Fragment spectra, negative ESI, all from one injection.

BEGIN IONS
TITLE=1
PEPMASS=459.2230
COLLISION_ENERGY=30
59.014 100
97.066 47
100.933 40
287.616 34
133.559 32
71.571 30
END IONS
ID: Tentative composition C22H35O10-. Another ion of the same compound would help confirm this. The spectrum may be mixed. It comes off at 6.9 min.

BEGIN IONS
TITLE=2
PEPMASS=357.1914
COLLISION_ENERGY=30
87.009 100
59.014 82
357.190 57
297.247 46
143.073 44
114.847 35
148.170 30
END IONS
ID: Composition C18H29O7-; not identified further. A better scan would help confirm this. The spectrum may be mixed. It comes off at 6.9 min.

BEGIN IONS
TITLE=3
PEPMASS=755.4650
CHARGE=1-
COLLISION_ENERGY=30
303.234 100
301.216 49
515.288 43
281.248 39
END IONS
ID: Fragment formulas: 303.234 C20H31O2-, 281.248 C18H33O2-. Likely CCC=CCC=CCC=CCC=CCC=CCCCC(=O)OC(COC(=O)CCCCCCC=CCC=CCC=CCC=CCC)COP(=O)(O)OC or a close isomer (C44H69O8P, [M-H]-). It comes off at 6.9 min.
Possible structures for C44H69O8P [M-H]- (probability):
  CCC=CCC=CCC=CCC=CCC=CCCCC(=O)OC(COC(=O)CCCCCCC=CCC=CCC=CCC=CCC)COP(=O)(O)OC 0.29
  none of these 0.71

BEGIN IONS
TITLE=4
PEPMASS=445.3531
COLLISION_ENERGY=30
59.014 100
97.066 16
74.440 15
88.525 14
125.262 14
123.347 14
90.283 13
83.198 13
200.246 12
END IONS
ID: Tentative composition C25H49O6-. A better scan would help confirm this. The spectrum may be mixed. It comes off at 6.9 min.

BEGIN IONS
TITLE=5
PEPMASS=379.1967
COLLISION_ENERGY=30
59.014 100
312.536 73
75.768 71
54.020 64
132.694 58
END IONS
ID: Tentative composition C17H31O9-. A better scan would help confirm this. Much of the strong signal is not assigned to this ion. It comes off at 6.9 min.

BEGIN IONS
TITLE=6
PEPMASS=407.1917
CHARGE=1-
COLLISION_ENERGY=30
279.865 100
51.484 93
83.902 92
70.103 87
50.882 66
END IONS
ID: Tentative composition C18H31O10-. A better scan would help confirm this. Much of the strong signal is not assigned to this ion. It comes off at 6.9 min.

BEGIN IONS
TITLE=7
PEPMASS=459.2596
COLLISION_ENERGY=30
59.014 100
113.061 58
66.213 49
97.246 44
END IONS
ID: Tentative composition C23H39O9-. A better scan would help confirm this. The spectrum may be mixed. It comes off at 6.9 min.

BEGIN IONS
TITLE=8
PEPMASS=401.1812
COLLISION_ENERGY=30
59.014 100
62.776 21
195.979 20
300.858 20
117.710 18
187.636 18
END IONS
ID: Composition C19H29O9-; not identified further. A better scan would help confirm this. The spectrum may be mixed. It comes off at 6.9 min.

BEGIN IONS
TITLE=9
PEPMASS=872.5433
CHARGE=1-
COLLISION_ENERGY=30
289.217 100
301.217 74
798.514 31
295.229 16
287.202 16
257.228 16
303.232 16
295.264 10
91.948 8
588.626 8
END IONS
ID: Assigned ions: 301.217 C20H29O2-, 295.229 C18H31O3-, 289.217 C19H29O2-. Tentative composition C49H79NO10P-. It comes off at 6.9 min.

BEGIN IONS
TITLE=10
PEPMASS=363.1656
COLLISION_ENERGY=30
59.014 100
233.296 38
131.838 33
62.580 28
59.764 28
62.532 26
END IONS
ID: Tentative composition C16H27O9-. A better scan would help confirm this. Much of the strong signal is not assigned to this ion. The spectrum may be mixed. It comes off at 6.9 min.

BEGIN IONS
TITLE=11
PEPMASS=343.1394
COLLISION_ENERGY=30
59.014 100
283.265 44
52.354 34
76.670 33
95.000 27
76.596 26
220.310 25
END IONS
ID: Composition C16H23O8-; not identified further. A better scan would help confirm this. Much of the strong signal is not assigned to this ion. The spectrum may be mixed. It comes off at 6.9 min.

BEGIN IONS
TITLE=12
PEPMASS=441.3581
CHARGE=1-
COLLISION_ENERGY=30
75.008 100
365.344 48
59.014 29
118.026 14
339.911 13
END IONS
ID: Tentative composition C26H49O5-. A better scan would help confirm this. It comes off at 6.9 min.

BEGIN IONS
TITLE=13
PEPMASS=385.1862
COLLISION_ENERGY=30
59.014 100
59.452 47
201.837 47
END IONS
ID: Tentative composition C19H29O8-. A better scan would help confirm this. The spectrum may be mixed. It comes off at 6.9 min.

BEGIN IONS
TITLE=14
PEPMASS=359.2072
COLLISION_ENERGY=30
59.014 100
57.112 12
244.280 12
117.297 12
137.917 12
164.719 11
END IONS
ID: Tentative composition C18H31O7-. The spectrum may be mixed. It comes off at 6.9 min.

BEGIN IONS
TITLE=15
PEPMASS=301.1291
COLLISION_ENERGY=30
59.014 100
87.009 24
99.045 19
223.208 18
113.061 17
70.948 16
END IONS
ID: Fragments: 113.061 C6H9O2-, 99.045 C5H7O2-, 87.009 C3H3O3-, 59.014 C2H3O2-. Tentative composition C14H21O7-. The spectrum may be mixed. It comes off at 6.9 min.

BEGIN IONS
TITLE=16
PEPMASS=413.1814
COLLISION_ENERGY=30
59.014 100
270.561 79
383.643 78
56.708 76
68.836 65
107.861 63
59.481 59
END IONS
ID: Tentative composition C20H29O9-. A better scan would help confirm this. Much of the strong signal is not assigned to this ion. The spectrum may be mixed. It comes off at 6.9 min.

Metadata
Sample origin: Caenorhabditis elegans
MS platform: Thermo Orbitrap ID-X Tribrid
Preparation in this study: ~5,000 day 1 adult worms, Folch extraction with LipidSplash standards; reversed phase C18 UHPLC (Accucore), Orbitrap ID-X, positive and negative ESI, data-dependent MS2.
Method: negative mode lipidomics, C18
Medium: NGM plates with OP50, 51 mM NaCl
Time: day 1 adult
Material: whole worms (day 1 adults)
Genotype: osm-8(dr170) mutant
Data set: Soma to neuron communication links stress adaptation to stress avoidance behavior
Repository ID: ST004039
